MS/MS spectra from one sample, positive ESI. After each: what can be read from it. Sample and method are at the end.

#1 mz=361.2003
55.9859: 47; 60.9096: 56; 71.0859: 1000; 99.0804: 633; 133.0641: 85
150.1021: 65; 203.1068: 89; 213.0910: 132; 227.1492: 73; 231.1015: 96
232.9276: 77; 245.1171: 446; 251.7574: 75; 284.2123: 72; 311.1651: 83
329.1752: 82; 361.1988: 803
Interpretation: Candidate ion formulas, none certain: C21H29O5+ 0.72. Top candidate: [M+H]+ of C21H28O5. If C21H29O5+: fragments: 329.1752 C20H25O4+, 311.1651 C20H23O3+, 245.1171 C15H17O3+, 231.1015 C14H15O3+, 213.0910 C14H13O2+, 203.1068 C13H15O2+, 133.0641 C9H9O+, 99.0804 C6H11O+, 71.0859 C5H11+. Retention time: 5.2 min.

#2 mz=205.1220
67.0543: 62 "C5H7+"; 72.9375: 61; 73.8775: 55; 93.0697: 62 "C7H9+"; 95.0492: 51 "C6H7O+"
105.0704: 72 "C8H9+"; 113.9636: 999; 116.0523: 59; 117.0702: 105 "C9H9+ loss of C4H8O2"; 119.0854: 98 "C9H11+ loss of C4H6O2"
121.0652: 80 "C8H9O+ loss of C5H8O"; 131.0853: 248 "C10H11+ loss of C3H6O2"; 131.9743: 238; 135.1171: 69 "C10H15+ loss of C3H2O2"; 145.1013: 372 "C11H13+ loss of C2H4O2"
146.0876: 60; 147.0805: 305 "C10H11O+ loss of C3H6O"; 159.0804: 79 "C11H11O+ loss of C2H6O"; 163.1114: 553 "C11H15O+ loss of C2H2O"; 163.1485: 79
187.1117: 118 "C13H15O+ loss of H2O"; 205.1222: 1000 "C13H17O2+ (precursor)"
Interpretation: Ion formula C13H17O2+; adduct and structure open. Confidence 0.99. Retention time: 5.3 min.

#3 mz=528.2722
67.0548: 67 "C5H7+"; 70.0291: 31; 81.0703: 63 "C6H9+"; 88.0395: 1000 "C3H6NO2+"; 91.0544: 74 "C7H7+"
93.0699: 55 "C7H9+"; 95.0858: 72 "C7H11+"; 105.0703: 57 "C8H9+"; 119.0857: 55 "C9H11+"; 121.1013: 34
155.0104: 113 "C3H8O5P+"; 269.2259: 63 "C20H29+"; 287.2371: 82 "C20H31O+"; 387.2906: 175 "C25H39O3+"
Interpretation: Tentative composition C26H43NO8P+. This ion alone may not settle the call. Confidence 0.72. Retention time: 6.1 min.

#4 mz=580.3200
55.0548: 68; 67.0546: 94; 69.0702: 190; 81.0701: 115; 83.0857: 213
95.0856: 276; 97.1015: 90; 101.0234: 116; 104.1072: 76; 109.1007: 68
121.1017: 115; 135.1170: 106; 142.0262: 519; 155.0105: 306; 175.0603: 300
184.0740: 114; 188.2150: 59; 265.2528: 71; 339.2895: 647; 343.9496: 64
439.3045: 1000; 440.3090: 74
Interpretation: Low-mass fragments fit 135.1170 C10H15+, 121.1017 C9H13+, 109.1007 C8H13+, 104.1072 C5H14NO+, 101.0234 C4H5O3+, 97.1015 C7H13+, 95.0856 C7H11+, 83.0857 C6H11+, 81.0701 C6H9+, 69.0702 C5H9+, 67.0546 C5H7+, 55.0548 C4H7+. Candidate ion formulas, none certain: C27H47N3NaO9+ 0.09. Retention time: 6.5 min.

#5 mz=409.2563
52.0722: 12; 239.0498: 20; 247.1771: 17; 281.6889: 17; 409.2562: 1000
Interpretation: Tentative composition C21H38NaO6+. This ion alone may not settle the call. Retention time: 4.9 min.

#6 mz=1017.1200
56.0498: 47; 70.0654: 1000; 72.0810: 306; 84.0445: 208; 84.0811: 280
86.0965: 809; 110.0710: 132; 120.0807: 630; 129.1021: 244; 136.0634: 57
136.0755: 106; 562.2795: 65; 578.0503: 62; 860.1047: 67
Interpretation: Low-mass fragments fit 136.0755 C8H10NO+, 129.1021 C6H13N2O+, 120.0807 C8H10N+, 110.0710 C5H8N3+, 86.0965 C5H12N+, 84.0811 C5H10N+, 84.0445 C4H6NO+, 72.0810 C4H10N+, 70.0654 C4H8N+. Retention time: 4.6 min.

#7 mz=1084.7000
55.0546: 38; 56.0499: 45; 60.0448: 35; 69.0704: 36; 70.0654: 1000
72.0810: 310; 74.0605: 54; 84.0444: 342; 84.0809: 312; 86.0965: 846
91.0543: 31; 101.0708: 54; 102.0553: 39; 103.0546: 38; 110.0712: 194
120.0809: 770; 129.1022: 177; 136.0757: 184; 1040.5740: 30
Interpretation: Low-mass fragments fit 136.0757 C8H10NO+, 129.1022 C6H13N2O+, 120.0809 C8H10N+, 110.0712 C5H8N3+, 101.0708 C4H9N2O+, 86.0965 C5H12N+, 84.0809 C5H10N+, 84.0444 C4H6NO+, 74.0605 C3H8NO+, 72.0810 C4H10N+, 70.0654 C4H8N+. Retention time: 4.6 min.

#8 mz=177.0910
91.0542: 50 "C7H7+ loss of C4H6O2"; 103.0542: 93 "C8H7+ loss of C3H6O2"; 115.0542: 51 "C9H7+ loss of C2H6O2"; 117.0699: 1000 "C9H9+ loss of C2H4O2"; 131.0853: 46 "C10H11+ loss of CH2O2"
148.0760: 106; 177.0910: 195 "C11H13O2+ (precursor)"
Interpretation: Likely formula C11H12O2 ([M+H]+, ion C11H13O2+). Confidence 0.70. Retention time: 4.3 min.
Ranked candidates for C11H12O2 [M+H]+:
  34% Cinnamyl acetate, CC(=O)OCC=Cc1ccccc1
  66% something else

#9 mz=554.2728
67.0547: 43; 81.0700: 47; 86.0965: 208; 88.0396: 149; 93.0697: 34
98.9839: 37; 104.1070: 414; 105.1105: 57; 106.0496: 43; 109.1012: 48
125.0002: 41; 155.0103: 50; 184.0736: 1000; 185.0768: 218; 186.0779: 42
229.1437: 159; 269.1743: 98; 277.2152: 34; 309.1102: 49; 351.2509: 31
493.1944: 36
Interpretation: Low-mass fragments fit 104.1070 C5H14NO+, 88.0396 C3H6NO2+, 86.0965 C5H12N+. Retention time: 4.4 min.

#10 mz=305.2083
68.0373: 67; 93.0699: 65 "C7H9+"; 98.0122: 66; 107.0858: 125 "C8H11+"; 108.1485: 65
117.0703: 68 "C9H9+"; 124.1409: 72; 203.1576: 73; 305.2087: 1000 "C17H30NaO3+ (precursor)"
Interpretation: Likely formula C17H30O3 ([M+Na]+, ion C17H30NaO3+). This ion alone may not settle the call. Confidence 0.88. Retention time: 7.1 min.

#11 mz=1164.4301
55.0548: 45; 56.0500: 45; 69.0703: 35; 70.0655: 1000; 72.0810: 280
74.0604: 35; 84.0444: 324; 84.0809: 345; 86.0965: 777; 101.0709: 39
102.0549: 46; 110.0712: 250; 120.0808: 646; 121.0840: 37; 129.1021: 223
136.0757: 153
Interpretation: Low-mass fragments fit 136.0757 C8H10NO+, 129.1021 C6H13N2O+, 120.0808 C8H10N+, 110.0712 C5H8N3+, 86.0965 C5H12N+, 84.0809 C5H10N+, 84.0444 C4H6NO+, 72.0810 C4H10N+, 70.0655 C4H8N+. Retention time: 4.6 min.

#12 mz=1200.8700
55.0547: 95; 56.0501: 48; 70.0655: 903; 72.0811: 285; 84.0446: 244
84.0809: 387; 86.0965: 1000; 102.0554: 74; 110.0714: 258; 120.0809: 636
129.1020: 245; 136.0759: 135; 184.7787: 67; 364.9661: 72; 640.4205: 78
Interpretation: Low-mass fragments fit 136.0759 C8H10NO+, 129.1020 C6H13N2O+, 120.0809 C8H10N+, 110.0714 C5H8N3+, 102.0554 C4H8NO2+, 86.0965 C5H12N+, 84.0809 C5H10N+, 84.0446 C4H6NO+, 72.0811 C4H10N+, 70.0655 C4H8N+, 55.0547 C4H7+. Retention time: 4.9 min.

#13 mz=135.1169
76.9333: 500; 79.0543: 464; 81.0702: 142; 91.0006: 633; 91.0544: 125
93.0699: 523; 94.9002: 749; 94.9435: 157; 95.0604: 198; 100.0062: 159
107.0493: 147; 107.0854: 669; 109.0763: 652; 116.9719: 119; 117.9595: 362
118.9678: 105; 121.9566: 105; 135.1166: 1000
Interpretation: Ion formula C10H15+; adduct and structure open. Retention time: 7.5 min.

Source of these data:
Sample origin: Mus musculus
Mass spectrometer: Q Exactive
Preparation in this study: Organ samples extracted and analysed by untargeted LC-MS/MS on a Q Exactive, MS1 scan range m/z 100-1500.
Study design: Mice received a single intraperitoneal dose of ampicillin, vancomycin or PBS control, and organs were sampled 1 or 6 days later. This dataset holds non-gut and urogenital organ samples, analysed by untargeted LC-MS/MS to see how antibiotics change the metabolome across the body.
Sex: female
Material: blood
Dataset: ABX 3D Mouse Plates 22-28
